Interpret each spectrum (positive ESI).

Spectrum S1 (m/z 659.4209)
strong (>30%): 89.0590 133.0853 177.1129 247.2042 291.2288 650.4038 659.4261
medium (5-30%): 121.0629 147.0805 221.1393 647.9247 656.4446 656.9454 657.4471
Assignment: Fragments with one fitting formula: 89.0590 C4H9O2+. RT = 6.3 min

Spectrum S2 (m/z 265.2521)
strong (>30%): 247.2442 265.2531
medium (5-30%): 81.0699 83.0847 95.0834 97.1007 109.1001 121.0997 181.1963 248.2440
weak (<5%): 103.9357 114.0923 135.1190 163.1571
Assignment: Ion formula C18H33O+; adduct and structure open. RT = 6.6 min

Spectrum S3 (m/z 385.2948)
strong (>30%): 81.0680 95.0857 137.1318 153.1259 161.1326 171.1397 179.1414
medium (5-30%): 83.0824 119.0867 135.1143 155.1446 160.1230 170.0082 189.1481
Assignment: Ion formula probably C22H41O5+. This scan alone may not settle the call. RT = 6.4 min

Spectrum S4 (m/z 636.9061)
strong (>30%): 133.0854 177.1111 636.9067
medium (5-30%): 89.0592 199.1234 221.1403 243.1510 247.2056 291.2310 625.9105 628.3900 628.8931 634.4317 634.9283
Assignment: Fragments with one fitting formula: 89.0592 C4H9O2+. RT = 6.3 min

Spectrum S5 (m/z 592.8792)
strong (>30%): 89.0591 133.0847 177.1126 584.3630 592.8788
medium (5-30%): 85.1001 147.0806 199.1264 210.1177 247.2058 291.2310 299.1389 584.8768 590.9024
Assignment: Fragments with one fitting formula: 89.0591 C4H9O2+, 85.1001 C6H13+. RT = 6.3 min

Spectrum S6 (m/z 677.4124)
strong (>30%): 137.1325 [C10H17+] 153.1268 [C10H17O+] 171.1363 179.1420 [C12H19O+] 189.1492 197.1538 [C12H21O2+] 239.0921 [C12H15O5+] 293.1222 [C12H21O8+]
medium (5-30%): 129.0538 [C6H9O3+] 147.0646 [C6H11O4+] 257.0999 [C12H17O6+] 275.1126 [C12H19O7+] 294.1284 385.2935 [C22H41O5+]
Assignment: Ion C34H61O13+, likely [M+H]+ of C34H60O13; structure open. RT = 6.3 min.
Structure candidates for C34H60O13 [M+H]+, most likely first: CCCCCCCC=CC(CC(=O)O)OC(=O)CC(CCCCCCC)OC1OC(C)C(O)C(O)C1OC1OC(C)C(O)C(O)C1O (in silico) (10%); CCCCCC=CCCC(CC(=O)OC(CCCCCCC)CC(=O)O)OC1OC(C)C(O)C(O)C1OC1OC(C)C(O)C(O)C1O (3%); something else (87%)

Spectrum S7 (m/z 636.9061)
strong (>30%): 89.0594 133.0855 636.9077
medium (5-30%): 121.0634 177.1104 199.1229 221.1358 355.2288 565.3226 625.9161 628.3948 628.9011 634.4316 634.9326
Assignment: Fragments with one fitting formula: 89.0594 C4H9O2+. RT = 6.4 min

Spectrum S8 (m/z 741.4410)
strong (>30%): 741.4401 [C37H66NaO13+ precursor]
medium (5-30%): 355.2619 [C24H35O2+] 370.2335 373.2752 683.4353
weak (<5%): 89.0586 [C4H9O2+] 367.2561 371.2360 374.2800 655.3318 [C31H52NaO13+ (C6H14 lost)] 684.4428 737.4916 738.4808 739.3884
Assignment: Ion formula probably C37H66NaO13+. This ion alone may not settle the call. RT = 6.5 min

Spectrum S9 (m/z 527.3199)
strong (>30%): 527.3192 [C26H48NaO9+ precursor]
medium (5-30%): 211.1294 [C10H20NaO3+] 357.1880 381.2606 [C20H38NaO5+ (C6H10O4 lost)]
weak (<5%): 85.0998 89.0588 [C4H9O2+] 121.0643 [C8H9O+] 127.1483 [C9H19+] 133.0851 165.0939 177.1081 187.0580 [C6H12NaO5+] 291.2313 [C19H31O2+] 382.2674
Assignment: [M+Na]+ of C26H48O9; probably Rha-C10-C10, CCCCCCCC(CC(=O)O)OC(=O)CC(CCCCCCC)OC1OC(C)C(O)C(O)C1O or a near isomer. This scan alone may not settle the call. RT = 6.4 min.
Structure candidates for C26H48O9 [M+Na]+, most likely first: Rha-C10-C10, CCCCCCCC(CC(=O)O)OC(=O)CC(CCCCCCC)OC1OC(C)C(O)C(O)C1O (74%); something else (26%)

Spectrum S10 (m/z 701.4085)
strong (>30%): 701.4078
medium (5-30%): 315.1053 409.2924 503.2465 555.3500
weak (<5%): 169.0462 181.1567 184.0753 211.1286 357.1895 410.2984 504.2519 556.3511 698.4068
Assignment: Neutral losses: C6H10O4 to 555.3500. RT = 6.6 min

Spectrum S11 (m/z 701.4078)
strong (>30%): 701.4067 [C34H62NaO13+ precursor]
medium (5-30%): 315.1035 [C12H20NaO8+] 409.2926 555.3495 [C28H52NaO9+ (C6H10O4 lost)]
weak (<5%): 129.0531 133.0885 184.0736 [C9H12O4+•] 211.1288 [C10H20NaO3+] 316.1085 410.2978 503.2476 504.2533 698.4048 699.4245
Assignment: Tentatively CCCCCCCCCC(CC(=O)O)OC(=O)CC(CCCCCCC)OC1OC(C)C(O)C(O)C1OC1OC(C)C(O)C(O)C1O or a related isomer (C34H62O13, [M+Na]+). RT = 6.6 min.
Structure candidates for C34H62O13 [M+Na]+, most likely first: CCCCCCCCCC(CC(=O)O)OC(=O)CC(CCCCCCC)OC1OC(C)C(O)C(O)C1OC1OC(C)C(O)C(O)C1O (38%); something else (62%)

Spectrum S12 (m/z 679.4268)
strong (>30%): 147.0643 [C6H11O4+] 153.1277 [C10H17O+] 163.1482 [C12H19+] 171.1374 [C10H19O2+] 181.1583 [C12H21O+] 199.1688 [C12H23O2+] 239.0914 [C12H15O5+] 257.1001 [C12H17O6+] 293.1237 [C12H21O8+] 387.3106 [C22H43O5+]
medium (5-30%): 189.1483 [C10H21O3+] 217.1805 275.1127 [C12H19O7+] 388.3132
Assignment: Tentatively CCCCCCCCCC(CC(=O)OC(CCCCCCC)CC(=O)O)OC1OC(C)C(O)C(O)C1OC1OC(C)C(O)C(O)C1O or a related isomer (C34H62O13, [M+H]+). Likely class: Fatty Acyls. RT = 6.6 min.
Structure candidates for C34H62O13 [M+H]+, most likely first: CCCCCCCCCC(CC(=O)OC(CCCCCCC)CC(=O)O)OC1OC(C)C(O)C(O)C1OC1OC(C)C(O)C(O)C1O (18%); CCCCCCCCCC(CC(=O)O)OC(=O)CC(CCCCCCC)OC1OC(C)C(O)C(O)C1OC1OC(C)C(O)C(O)C1O (14%); something else (68%)

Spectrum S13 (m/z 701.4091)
strong (>30%): 701.4076 [C34H62NaO13+ precursor]
medium (5-30%): 315.1045 [C12H20NaO8+] 409.2917 555.3495 [C28H52NaO9+ (C6H10O4 lost)]
weak (<5%): 133.0872 184.0732 [C9H12O4+•] 239.1601 [C12H24NaO3+] 333.1173 [C14H21O9+] 410.2990 503.2464 531.2802 [C26H43O11+ (C8H19NaO2 lost)] 556.3464 698.3514 698.4100
Assignment: Tentatively CCCCCCCCCC(CC(=O)O)OC(=O)CC(CCCCCCC)OC1OC(C)C(O)C(O)C1OC1OC(C)C(O)C(O)C1O or a related isomer (C34H62O13, [M+Na]+). RT = 6.6 min.
Structure candidates for C34H62O13 [M+Na]+, most likely first: CCCCCCCCCC(CC(=O)O)OC(=O)CC(CCCCCCC)OC1OC(C)C(O)C(O)C1OC1OC(C)C(O)C(O)C1O (38%); something else (62%)

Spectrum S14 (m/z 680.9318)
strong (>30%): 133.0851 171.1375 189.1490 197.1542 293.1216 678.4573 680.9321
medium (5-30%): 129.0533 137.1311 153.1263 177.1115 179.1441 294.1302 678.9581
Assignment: Unassigned. RT = 6.3 min

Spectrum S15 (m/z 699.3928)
strong (>30%): 699.3925 [C34H60NaO13+ precursor]
medium (5-30%): 315.1054 407.2777 553.3317 [C28H50NaO9+ (C6H10O4 lost)]
weak (<5%): 87.0430 [C4H7O2+] 89.0597 [C4H9O2+] 133.0866 211.1316 [C12H19O3+] 317.1111 333.1202 408.2799 503.2482 [C24H39O11+ (C10H21NaO2 lost)] 694.4393 697.3414
Assignment: Ion C34H60NaO13+, likely [M+Na]+ of C34H60O13; structure open. This ion alone may not settle the call. RT = 6.3 min

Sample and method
Organism: Homo sapiens
Mass spectrometer: maXis impact HD
Material: stool (fecal swab)
Method: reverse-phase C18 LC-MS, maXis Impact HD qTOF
Extract: 90% ethanol-water
Project: American Gut Phase 1 - Metabolomics
Tags: human, stool, fecal, metabolome
